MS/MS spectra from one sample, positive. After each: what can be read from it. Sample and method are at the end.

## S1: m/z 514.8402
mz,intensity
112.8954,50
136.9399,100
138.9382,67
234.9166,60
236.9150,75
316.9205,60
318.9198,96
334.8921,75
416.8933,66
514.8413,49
Reads as inorganic or metal-containing ion. (p = 0.80). Retention 24 s.

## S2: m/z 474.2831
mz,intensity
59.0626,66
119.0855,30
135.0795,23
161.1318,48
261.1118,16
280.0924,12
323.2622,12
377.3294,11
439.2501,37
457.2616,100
Mass differences fit H2O + NH3 to 439.2501. Low-mass fragments fit 119.0855 C9H11+. Retention 66 s.

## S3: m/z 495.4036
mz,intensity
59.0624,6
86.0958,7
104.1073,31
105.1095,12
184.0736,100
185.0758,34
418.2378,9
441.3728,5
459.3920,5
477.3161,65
Low-mass fragments fit 104.1073 C5H14NO+, 86.0958 C5H12N+. Retention 80 s.

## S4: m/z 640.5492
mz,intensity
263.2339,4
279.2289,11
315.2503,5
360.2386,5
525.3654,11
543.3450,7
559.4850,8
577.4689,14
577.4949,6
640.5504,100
Ion formula probably C38H74NO6+. Retention 152 s.

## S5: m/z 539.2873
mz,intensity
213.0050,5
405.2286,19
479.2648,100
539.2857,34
Formula candidates: C28H43O10+ (88% of fragment height). Retention 234 s.

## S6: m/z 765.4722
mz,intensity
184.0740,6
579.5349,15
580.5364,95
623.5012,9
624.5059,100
Ion formula probably C40H71NaO10P+. This ion alone may not settle the call. (p = 0.56). Retention 384 s.
Peak assignments: m/z 579.5349 C37H71O4+ loss of C3NaO6P; m/z 623.5012 C39H68NaO4+ loss of CH3O6P

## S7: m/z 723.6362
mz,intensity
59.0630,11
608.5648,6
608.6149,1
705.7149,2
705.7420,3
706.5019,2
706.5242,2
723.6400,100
Ion formula probably C47H83N2O3+. This ion alone may not settle the call. Retention 595 s.

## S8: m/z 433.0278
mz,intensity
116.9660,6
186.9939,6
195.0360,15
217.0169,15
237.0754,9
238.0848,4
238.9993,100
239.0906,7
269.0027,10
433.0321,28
Formula candidates: C11H16N4NaO9P2+ (94% of fragment height). Retention 690 s.

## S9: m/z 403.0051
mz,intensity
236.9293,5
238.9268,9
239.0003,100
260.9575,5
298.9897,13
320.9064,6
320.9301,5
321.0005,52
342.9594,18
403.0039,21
Formula candidates: C8H13N4O11P2+ (89% of fragment height). Retention 1067 s.

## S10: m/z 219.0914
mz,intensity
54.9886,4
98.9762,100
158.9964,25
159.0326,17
Reads as metal adduct ion. (p = 0.71). Retention 1177 s.

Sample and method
Organism or sample type: Homo sapiens
Study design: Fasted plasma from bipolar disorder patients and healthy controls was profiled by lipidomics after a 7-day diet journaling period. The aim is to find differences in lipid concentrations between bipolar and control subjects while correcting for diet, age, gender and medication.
Material: fasted plasma
Method: positive mode QTOF
Clinical group: healthy control
Dataset: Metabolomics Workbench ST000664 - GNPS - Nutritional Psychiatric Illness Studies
